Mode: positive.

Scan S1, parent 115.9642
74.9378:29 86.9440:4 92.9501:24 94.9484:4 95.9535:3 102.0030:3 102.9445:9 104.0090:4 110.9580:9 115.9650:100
Reads as inorganic or metal-containing ion. Estimated probability 0.80. RT = 880 s

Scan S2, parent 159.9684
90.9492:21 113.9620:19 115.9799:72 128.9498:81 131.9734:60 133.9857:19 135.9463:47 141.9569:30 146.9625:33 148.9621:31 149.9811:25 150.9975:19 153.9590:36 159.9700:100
Reads as inorganic or metal-containing ion. Estimated probability 0.80. RT = 896 s

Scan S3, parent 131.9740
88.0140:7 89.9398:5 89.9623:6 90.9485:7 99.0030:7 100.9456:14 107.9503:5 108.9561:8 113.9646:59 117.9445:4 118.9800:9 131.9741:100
Reads as inorganic or metal-containing ion. Estimated probability 0.80. RT = 896 s

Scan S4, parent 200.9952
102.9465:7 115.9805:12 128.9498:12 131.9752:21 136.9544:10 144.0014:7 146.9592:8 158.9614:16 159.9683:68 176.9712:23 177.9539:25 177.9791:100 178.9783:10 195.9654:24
Reads as inorganic or metal-containing ion. Estimated probability 0.80. RT = 893 s

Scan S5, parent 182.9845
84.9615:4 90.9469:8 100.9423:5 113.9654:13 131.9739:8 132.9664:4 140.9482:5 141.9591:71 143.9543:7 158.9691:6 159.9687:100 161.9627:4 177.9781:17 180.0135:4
Reads as inorganic or metal-containing ion. Estimated probability 0.80. RT = 884 s

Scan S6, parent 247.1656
120.0801:5[C8H10N+] 124.0864:100[C6H10N3+] 148.0880:14 165.1160:7 174.9927:7 193.0755:9 204.9478:8 206.1417:13 206.1877:5 247.1682:38[precursor]
Ion formula C12H19N6+; adduct and structure open. A better scan would help confirm this. Estimated probability 0.97. RT = 878 s

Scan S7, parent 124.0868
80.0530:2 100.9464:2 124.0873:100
Ion formula probably C6H10N3+. A better scan would help confirm this. RT = 852 s

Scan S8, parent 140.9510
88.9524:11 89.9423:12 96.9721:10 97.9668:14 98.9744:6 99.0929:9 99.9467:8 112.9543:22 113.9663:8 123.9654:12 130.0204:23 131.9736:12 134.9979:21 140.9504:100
Reads as inorganic or metal-containing ion. A better scan would help confirm this. Estimated probability 0.72. RT = 888 s

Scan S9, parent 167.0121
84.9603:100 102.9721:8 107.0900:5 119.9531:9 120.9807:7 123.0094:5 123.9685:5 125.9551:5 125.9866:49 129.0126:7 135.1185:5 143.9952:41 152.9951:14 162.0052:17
Reads as inorganic or metal-containing ion. Estimated probability 0.80. RT = 883 s

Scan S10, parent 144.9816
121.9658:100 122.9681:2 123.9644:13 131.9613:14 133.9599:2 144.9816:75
Reads as inorganic or metal-containing ion. Estimated probability 0.80. RT = 876 s

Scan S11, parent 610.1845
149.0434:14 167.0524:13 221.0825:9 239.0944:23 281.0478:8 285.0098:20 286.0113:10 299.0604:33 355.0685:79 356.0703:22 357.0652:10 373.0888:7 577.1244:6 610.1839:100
Reads as siloxane background ion. Estimated probability 0.95. RT = 859 s

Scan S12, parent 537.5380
179.9751:2 254.2479:2 281.2943:18[C18H37N2+] 281.3273:3 282.2784:100[C18H36NO+] 283.2811:16 295.0022:1 299.3048:15[C18H39N2O+] 300.3131:3 310.3419:1 344.7791:1 519.5553:2 521.5523:1 537.5338:40[precursor]
[M+H]+ of C34H68N2O2; a weak lead is N-[2-(hexadecanoylamino)ethyl]hexadecanamide, CCCCCCCCCCCCCCCC(=O)NCCNC(=O)CCCCCCCCCCCCCCC or something close to it. Likely class: Fatty Acyls. Estimated probability 0.67. RT = 855 s.
Ranked candidates for C34H68N2O2 [M+H]+: 0.67 N-[2-(hexadecanoylamino)ethyl]hexadecanamide, CCCCCCCCCCCCCCCC(=O)NCCNC(=O)CCCCCCCCCCCCCCC; 0.33 something else

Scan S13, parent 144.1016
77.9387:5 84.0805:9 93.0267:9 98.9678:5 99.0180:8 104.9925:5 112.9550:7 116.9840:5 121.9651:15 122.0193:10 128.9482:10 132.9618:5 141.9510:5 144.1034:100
Losses from the precursor: C2H4O2 to 84.0805. RT = 900 s

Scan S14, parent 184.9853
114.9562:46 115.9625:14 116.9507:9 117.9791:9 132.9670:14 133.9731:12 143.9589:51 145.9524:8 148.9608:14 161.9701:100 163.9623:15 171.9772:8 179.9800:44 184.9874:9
Reads as inorganic or metal-containing ion. Estimated probability 0.80. RT = 881 s

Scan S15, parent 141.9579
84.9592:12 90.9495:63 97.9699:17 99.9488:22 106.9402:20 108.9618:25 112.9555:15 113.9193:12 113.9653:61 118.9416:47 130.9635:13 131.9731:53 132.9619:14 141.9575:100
Reads as inorganic or metal-containing ion. Estimated probability 0.80. RT = 896 s

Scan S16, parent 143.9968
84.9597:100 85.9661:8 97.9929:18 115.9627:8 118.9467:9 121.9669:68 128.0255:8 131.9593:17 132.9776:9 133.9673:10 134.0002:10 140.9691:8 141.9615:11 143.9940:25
Reads as inorganic or metal-containing ion. Estimated probability 0.80. RT = 888 s

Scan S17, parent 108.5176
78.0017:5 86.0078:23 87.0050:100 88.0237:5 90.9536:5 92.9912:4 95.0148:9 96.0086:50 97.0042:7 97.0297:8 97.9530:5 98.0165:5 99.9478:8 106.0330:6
Reads as inorganic or metal-containing ion. A better scan would help confirm this. Estimated probability 0.73. RT = 890 s

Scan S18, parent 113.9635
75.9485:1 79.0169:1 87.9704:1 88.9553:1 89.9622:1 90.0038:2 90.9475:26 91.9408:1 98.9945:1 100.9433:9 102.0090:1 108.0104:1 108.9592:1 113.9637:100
Reads as inorganic or metal-containing ion. Estimated probability 0.80. RT = 896 s

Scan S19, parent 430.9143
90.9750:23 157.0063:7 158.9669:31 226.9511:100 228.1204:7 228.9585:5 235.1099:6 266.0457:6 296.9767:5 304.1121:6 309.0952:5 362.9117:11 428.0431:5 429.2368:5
Reads as inorganic or metal-containing ion. Estimated probability 0.80. RT = 876 s

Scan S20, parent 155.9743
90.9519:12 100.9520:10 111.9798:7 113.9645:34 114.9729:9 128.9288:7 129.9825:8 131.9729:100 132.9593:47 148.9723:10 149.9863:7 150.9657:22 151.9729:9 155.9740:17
Reads as inorganic or metal-containing ion. Estimated probability 0.80. RT = 894 s

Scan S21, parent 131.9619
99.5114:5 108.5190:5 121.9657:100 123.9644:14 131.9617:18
Reads as inorganic or metal-containing ion. A better scan would help confirm this. Estimated probability 0.78. RT = 876 s

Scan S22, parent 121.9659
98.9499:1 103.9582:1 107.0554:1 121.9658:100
Reads as inorganic or metal-containing ion. A better scan would help confirm this. Estimated probability 0.78. RT = 877 s

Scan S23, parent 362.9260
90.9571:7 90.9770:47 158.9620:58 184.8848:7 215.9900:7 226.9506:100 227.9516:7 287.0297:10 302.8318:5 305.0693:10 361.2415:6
Reads as inorganic or metal-containing ion. Estimated probability 0.80. RT = 876 s

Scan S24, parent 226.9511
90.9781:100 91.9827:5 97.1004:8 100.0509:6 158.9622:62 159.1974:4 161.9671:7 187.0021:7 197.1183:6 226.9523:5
Likely salt cluster ion: C3HO4F3Na3+. A better scan would help confirm this. Estimated probability 0.95. RT = 875 s

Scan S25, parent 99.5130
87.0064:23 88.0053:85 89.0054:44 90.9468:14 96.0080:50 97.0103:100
No confident match or formula. RT = 882 s

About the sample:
Sample origin: Citrus sinensis
Instrument: maXis 4G
Sample metadata: extract: ethanol (100%); material: leaf
Project: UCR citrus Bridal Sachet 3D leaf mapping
